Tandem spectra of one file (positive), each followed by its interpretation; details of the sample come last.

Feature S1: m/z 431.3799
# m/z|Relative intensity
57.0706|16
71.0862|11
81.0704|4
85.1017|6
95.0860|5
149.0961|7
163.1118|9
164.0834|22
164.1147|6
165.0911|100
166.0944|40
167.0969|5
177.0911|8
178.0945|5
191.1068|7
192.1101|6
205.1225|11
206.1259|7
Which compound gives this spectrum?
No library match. Formula: undetermined. Small ions: 163.1118 C11H15O+, 149.0961 C10H13O+, 85.1017 C6H13+. It comes off at 9.5 min.

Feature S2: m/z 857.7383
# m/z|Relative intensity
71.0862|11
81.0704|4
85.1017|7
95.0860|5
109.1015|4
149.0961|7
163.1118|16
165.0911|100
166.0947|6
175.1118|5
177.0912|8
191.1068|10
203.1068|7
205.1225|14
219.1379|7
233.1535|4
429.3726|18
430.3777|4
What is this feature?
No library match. Formula: undetermined. Small ions: 163.1118 C11H15O+, 149.0961 C10H13O+, 85.1017 C6H13+. It comes off at 9.6 min.

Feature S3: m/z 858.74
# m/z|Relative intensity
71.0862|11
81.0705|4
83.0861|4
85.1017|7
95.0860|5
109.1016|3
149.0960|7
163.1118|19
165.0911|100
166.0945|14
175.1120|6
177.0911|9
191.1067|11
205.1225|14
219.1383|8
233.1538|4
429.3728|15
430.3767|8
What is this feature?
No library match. Formula: undetermined. Small ions: 163.1118 C11H15O+, 149.0960 C10H13O+, 85.1017 C6H13+. It comes off at 9.6 min.

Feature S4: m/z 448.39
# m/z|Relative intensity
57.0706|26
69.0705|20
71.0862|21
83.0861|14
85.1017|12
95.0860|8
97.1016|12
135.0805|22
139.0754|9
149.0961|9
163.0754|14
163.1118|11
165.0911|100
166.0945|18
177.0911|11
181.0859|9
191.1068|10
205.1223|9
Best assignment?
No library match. Formula: undetermined. Small ions: 135.0805 C9H11O+, 97.1016 C7H13+, 83.0861 C6H11+. It comes off at 9.6 min.

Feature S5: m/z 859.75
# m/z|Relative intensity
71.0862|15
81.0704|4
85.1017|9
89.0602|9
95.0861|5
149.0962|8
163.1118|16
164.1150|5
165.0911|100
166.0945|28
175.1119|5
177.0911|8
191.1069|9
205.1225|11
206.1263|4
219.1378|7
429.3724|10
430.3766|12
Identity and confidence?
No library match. Formula: undetermined. Small ions: 163.1118 C11H15O+, 89.0602 C4H9O2+, 85.1017 C6H13+. It comes off at 9.6 min.

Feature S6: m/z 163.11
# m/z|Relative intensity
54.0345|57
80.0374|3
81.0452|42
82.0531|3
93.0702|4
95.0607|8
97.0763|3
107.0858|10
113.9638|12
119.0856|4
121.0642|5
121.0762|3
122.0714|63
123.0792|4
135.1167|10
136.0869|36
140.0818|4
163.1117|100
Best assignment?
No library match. Formula: undetermined. Small ions: 136.0869 C7H10N3+, 122.0714 C6H8N3+, 107.0858 C8H11+. It comes off at 9.6 min.

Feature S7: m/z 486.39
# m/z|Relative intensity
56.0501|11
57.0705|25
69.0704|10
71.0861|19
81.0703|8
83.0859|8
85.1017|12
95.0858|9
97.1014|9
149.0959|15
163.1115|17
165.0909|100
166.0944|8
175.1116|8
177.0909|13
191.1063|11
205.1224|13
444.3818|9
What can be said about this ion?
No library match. Formula: undetermined. Small ions: 149.0959 C10H13O+, 85.1017 C6H13+, 71.0861 C5H11+. It comes off at 9.6 min.

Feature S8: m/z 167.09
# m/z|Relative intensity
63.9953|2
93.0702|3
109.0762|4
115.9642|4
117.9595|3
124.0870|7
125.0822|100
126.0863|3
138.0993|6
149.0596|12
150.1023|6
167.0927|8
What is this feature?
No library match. Formula: undetermined. Small ions: 125.0822 C5H9N4+. It comes off at 9.6 min.

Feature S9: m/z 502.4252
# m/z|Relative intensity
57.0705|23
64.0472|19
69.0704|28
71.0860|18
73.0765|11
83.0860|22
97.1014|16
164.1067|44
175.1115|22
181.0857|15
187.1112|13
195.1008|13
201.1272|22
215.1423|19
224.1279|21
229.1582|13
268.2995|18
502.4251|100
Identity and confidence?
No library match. Formula: undetermined. Small ions: 83.0860 C6H11+, 71.0860 C5H11+, 69.0704 C5H9+. It comes off at 9.6 min.

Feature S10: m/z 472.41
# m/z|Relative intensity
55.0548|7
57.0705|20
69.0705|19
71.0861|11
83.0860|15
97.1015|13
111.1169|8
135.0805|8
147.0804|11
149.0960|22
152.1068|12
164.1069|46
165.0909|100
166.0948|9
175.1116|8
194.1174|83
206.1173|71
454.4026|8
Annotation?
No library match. Formula: undetermined. Small ions: 164.1069 C10H14NO+, 149.0960 C10H13O+, 83.0860 C6H11+. It comes off at 9.6 min.

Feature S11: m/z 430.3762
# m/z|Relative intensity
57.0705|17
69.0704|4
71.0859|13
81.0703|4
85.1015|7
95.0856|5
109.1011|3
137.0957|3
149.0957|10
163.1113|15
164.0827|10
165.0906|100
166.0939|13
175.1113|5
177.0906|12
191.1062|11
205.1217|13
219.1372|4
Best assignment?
Ion formula probably C29H49O2+. What was isolated is the M+1 isotope of that ion. It comes off at 9.6 min.

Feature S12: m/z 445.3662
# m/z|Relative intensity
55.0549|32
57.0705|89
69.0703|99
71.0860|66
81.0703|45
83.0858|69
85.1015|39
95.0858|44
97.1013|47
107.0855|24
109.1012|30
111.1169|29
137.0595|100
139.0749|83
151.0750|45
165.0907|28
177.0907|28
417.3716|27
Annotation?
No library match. Formula: undetermined. Small ions: 83.0858 C6H11+, 71.0860 C5H11+, 69.0703 C5H9+. It comes off at 9.6 min.

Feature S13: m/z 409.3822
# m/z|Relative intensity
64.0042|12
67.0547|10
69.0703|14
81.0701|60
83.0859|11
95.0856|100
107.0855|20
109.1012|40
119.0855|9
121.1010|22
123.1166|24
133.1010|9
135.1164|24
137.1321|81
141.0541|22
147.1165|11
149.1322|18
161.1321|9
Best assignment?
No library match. Formula: undetermined. Small ions: 109.1012 C8H13+, 95.0856 C7H11+, 81.0701 C6H9+. It comes off at 9.6 min.

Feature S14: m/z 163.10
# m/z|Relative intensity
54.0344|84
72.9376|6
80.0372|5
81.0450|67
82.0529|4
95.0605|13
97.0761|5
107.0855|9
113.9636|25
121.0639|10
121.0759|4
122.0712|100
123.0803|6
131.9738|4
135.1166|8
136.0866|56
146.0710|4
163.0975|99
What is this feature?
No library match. Formula: undetermined. Small ions: 123.0803 C8H11O+, 107.0855 C8H11+, 81.0450 C4H5N2+. It comes off at 9.6 min.

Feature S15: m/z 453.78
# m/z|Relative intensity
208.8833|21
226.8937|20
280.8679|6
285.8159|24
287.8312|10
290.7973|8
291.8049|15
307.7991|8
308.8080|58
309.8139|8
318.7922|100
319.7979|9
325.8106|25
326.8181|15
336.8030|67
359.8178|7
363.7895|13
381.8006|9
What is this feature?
Reads as inorganic or metal-containing ion. It comes off at 9.6 min.

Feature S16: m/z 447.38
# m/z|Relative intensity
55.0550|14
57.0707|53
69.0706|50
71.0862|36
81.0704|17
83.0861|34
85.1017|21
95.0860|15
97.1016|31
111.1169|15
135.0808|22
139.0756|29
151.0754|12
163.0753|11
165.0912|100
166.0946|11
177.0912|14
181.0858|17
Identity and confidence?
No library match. Formula: undetermined. Small ions: 165.0912 C10H13O2+, 97.1016 C7H13+, 83.0861 C6H11+. It comes off at 9.6 min.

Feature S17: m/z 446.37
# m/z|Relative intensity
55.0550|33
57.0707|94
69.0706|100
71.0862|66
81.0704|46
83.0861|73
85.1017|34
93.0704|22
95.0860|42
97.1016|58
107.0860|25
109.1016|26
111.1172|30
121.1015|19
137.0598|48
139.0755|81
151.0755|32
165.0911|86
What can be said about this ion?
Ion formula probably C29H49O3+. What was isolated is the M+1 isotope of that ion. It comes off at 9.6 min.

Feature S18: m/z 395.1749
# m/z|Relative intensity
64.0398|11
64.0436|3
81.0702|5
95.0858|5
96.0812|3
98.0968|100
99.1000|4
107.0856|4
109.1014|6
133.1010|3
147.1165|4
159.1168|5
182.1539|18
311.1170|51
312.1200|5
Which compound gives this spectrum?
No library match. Formula: undetermined. Small ions: 109.1014 C8H13+, 98.0968 C6H12N+, 95.0858 C7H11+. It comes off at 9.6 min.

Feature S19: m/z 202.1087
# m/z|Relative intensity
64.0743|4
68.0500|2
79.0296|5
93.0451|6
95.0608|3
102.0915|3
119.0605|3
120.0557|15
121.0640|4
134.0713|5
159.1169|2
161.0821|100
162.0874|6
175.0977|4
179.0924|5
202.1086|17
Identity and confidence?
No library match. Formula: undetermined. Small ions: 161.0821 C8H9N4+, 120.0557 C6H6N3+, 93.0451 C5H5N2+. It comes off at 9.7 min.

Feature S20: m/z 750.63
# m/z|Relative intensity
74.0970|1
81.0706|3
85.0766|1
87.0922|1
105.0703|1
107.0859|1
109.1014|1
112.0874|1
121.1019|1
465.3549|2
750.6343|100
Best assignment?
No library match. Formula: undetermined. Small ions: 109.1014 C8H13+, 107.0859 C8H11+, 85.0766 C4H9N2+. It comes off at 9.7 min.

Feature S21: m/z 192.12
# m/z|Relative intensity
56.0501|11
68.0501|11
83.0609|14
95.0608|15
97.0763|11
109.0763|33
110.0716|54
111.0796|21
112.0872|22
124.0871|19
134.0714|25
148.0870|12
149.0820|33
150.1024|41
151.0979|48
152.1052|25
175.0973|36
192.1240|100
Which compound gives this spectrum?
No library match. Formula: undetermined. It comes off at 9.7 min.

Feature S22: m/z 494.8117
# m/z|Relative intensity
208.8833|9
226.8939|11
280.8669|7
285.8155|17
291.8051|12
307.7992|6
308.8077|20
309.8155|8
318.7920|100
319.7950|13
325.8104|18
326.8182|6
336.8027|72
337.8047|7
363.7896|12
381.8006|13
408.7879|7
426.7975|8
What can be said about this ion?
Reads as inorganic or metal-containing ion. It comes off at 9.7 min.

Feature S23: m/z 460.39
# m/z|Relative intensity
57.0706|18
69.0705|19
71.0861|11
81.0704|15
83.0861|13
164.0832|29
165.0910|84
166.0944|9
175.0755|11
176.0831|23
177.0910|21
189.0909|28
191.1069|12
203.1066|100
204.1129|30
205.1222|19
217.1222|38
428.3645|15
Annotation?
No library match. Formula: undetermined. Small ions: 83.0861 C6H11+, 81.0704 C6H9+, 71.0861 C5H11+. It comes off at 9.7 min.

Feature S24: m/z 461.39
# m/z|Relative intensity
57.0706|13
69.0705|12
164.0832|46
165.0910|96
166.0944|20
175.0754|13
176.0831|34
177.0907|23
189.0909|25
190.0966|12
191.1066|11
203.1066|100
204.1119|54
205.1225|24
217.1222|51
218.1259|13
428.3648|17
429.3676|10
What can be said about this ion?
Ion formula probably C30H51O3+. What was isolated is the M+2 isotope of that ion. It comes off at 9.7 min.

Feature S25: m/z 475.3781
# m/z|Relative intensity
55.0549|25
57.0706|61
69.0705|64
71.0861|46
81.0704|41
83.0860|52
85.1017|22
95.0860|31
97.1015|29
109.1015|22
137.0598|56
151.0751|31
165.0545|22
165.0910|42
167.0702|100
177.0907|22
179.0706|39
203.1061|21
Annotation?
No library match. Formula: undetermined. Small ions: 137.0598 C8H9O2+, 83.0860 C6H11+, 71.0861 C5H11+. It comes off at 9.7 min.

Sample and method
Species: Euphorbiaceae
Mass spectrometer: Q-Exactive Plus
Preparation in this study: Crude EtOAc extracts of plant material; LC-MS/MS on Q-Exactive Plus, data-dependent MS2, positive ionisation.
Method: Q-Exactive Plus, ddMS2, positive mode
Setting: New Caledonia
Extract: ethyl acetate
Material: plant crude extract
Study: New Caledonian Euphorbiaceae part2
